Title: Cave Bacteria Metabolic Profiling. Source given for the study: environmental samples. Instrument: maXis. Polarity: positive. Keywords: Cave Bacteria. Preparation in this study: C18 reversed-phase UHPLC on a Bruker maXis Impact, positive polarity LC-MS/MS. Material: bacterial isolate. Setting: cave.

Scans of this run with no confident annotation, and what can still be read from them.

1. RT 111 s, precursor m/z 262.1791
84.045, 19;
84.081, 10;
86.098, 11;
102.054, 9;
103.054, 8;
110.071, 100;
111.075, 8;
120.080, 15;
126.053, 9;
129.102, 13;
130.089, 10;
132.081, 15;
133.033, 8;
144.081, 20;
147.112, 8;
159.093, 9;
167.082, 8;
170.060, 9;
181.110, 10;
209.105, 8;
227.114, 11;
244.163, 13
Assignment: Likely formula C16H23NO2 ([M+H]+, ion C16H24NO2+). This scan alone may not settle the call.
Peak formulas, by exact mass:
144.081 C10H10N+ (loss of C6H14O2)
132.081 C9H10N+ (loss of C7H14O2)
120.080 C8H10N+ (loss of C8H14O2)
103.054 C8H7+ (loss of C8H17NO2)
102.054 C4H8NO2+ (loss of C12H16)
86.098 C5H12N+ (loss of C11H12O2)
84.081 C5H10N+ (loss of C11H14O2)
84.045 C4H6NO+ (loss of C12H18O)

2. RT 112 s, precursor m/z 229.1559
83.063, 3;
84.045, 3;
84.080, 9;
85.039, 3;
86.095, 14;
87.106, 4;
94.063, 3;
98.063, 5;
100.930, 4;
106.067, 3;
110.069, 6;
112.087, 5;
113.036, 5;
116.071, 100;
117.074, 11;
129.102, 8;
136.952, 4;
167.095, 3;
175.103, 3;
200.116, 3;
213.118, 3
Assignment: Likely formula C11H20N2O3 ([M+H]+, ion C11H21N2O3+). Likely class: Carboxylic acids and derivatives.
Peak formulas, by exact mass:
129.102 C6H13N2O+ (loss of C5H8O2)
116.071 C5H10NO2+ (loss of C6H11NO)
113.036 C4H5N2O2+ (loss of C7H16O)
86.095 C5H12N+ (loss of C6H9NO3)
84.080 C5H10N+ (loss of C6H11NO3)

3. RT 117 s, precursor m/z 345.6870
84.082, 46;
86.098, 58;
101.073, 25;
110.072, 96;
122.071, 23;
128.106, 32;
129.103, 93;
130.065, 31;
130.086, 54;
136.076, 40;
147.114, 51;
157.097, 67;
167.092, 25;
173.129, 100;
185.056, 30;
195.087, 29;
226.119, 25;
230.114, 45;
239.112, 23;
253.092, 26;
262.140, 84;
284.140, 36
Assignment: Fragments with one fitting formula: 101.073 C4H9N2O+, 86.098 C5H12N+, 84.082 C5H10N+. Often a marker: 86.098 (leucine or isoleucine immonium), 84.082 (lysine or pipecolate immonium); isomers are possible. No formula scored well. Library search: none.

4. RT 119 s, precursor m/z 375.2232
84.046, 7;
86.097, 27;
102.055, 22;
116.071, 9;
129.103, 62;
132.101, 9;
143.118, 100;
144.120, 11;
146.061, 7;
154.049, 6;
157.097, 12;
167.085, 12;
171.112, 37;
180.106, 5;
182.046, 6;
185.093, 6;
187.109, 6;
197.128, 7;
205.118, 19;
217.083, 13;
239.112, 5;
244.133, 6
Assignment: Likely formula C16H30N4O6 ([M+H]+, ion C16H31N4O6+).
Peak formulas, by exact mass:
244.133 C15H18NO2+ (loss of CH13N3O4)
217.083 C8H13N2O5+ (loss of C8H18N2O)
205.118 C8H17N2O4+ (loss of C8H14N2O2)
197.128 C10H17N2O2+ (loss of C6H14N2O4)
187.109 C8H15N2O3+ (loss of C8H16N2O3)
185.093 C8H13N2O3+ (loss of C8H18N2O3)
182.046 C8H8NO4+ (loss of C8H23N3O2)
171.112 C8H15N2O2+
167.085 C13H11+
157.097 C7H13N2O2+
154.049 C7H8NO3+
146.061 C9H8NO+
143.118 C7H15N2O+
129.103 C6H13N2O+
116.071 C5H10NO2+
102.055 C4H8NO2+
86.097 C5H12N+
84.046 C4H6NO+

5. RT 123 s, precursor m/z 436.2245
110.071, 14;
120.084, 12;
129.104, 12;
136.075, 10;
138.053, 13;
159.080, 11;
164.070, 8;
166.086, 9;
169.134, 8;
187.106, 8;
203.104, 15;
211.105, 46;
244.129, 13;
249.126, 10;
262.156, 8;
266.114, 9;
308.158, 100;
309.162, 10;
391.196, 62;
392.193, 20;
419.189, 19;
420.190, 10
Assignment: Fragments with one fitting formula: 129.104 C6H13N2O+. No formula scored well. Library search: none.

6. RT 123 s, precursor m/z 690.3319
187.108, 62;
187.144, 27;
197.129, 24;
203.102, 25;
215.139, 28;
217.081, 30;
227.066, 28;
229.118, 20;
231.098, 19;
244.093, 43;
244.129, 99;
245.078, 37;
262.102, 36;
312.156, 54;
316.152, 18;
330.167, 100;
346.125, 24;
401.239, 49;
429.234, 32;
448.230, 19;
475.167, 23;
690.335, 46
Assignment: Likely formula C28H47N7O13 ([M+H]+, ion C28H48N7O13+).
Peak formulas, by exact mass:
690.335 C28H48N7O13+ precursor
215.139 C10H19N2O3+
203.102 C8H15N2O4+
197.129 C10H17N2O2+
187.144 C9H19N2O2+
187.108 C8H15N2O3+

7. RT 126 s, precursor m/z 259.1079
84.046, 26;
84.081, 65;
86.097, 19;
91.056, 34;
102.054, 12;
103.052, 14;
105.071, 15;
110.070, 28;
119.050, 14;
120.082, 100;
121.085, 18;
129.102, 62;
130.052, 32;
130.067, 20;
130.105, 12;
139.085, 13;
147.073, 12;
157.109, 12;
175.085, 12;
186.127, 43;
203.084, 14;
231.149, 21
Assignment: Best ion formula, uncertain: C14H15N2O3+. Another ion of the same compound would help confirm this.
Peak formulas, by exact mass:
203.084 C11H11N2O2+ (loss of C3H4O)
175.085 C10H11N2O+ (loss of C4H4O2)
139.085 C7H11N2O+ (loss of C7H4O2)
130.067 C9H8N+ (loss of C5H7NO3)
130.052 C5H8NO3+ (loss of C9H7N)
120.082 C8H10N+ (loss of C6H5NO3)
119.050 C8H7O+ (loss of C6H8N2O2)
105.071 C8H9+ (loss of C6H6N2O3)
103.052 C3H7N2O2+ (loss of C11H8O)
102.054 C4H8NO2+ (loss of C10H7NO)
91.056 C7H7+ (loss of C7H8N2O3)
84.081 C5H10N+ (loss of C9H5NO3)
84.046 C4H6NO+ (loss of C10H9NO2)

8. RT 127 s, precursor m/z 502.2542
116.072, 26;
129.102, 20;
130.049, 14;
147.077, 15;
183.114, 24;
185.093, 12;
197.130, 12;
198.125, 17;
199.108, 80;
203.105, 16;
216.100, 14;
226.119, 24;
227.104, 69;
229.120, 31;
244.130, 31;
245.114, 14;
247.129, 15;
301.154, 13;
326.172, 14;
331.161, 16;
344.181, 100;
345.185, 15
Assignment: Likely formula C21H35N5O9 ([M+H]+, ion C21H36N5O9+).
Structure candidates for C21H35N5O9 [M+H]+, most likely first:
CC(N)C(=O)NC(CO)C(=O)N1CCCC1C(=O)NC(CCC(=O)O)C(=O)NC(C(=O)O)C(C)C (in silico) (10%)
not listed (90%)
Peak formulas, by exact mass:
331.161 C13H23N4O6+ (loss of C8H13NO3)
301.154 C12H21N4O5+
247.129 C10H19N2O5+
245.114 C10H17N2O5+
244.130 C10H18N3O4+
227.104 C10H15N2O4+
226.119 C10H16N3O3+
199.108 C9H15N2O3+
197.130 C10H17N2O2+
185.093 C8H13N2O3+
183.114 C9H15N2O2+
147.077 C5H11N2O3+
129.102 C6H13N2O+
116.072 C5H10NO2+
